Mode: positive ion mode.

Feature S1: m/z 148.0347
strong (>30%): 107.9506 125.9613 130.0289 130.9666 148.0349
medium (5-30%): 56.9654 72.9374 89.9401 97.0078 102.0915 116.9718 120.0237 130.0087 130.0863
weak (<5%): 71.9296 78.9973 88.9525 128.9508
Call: No formula scored well. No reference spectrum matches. It comes off at 16 s.

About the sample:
Acquired on: Q Exactive
Sample metadata: method: C18 reversed-phase UHPLC, Q Exactive, LC-MS/MS; run type: standard; material: Sigma chemical standard mixture
Title: ONR - Primary - Standards
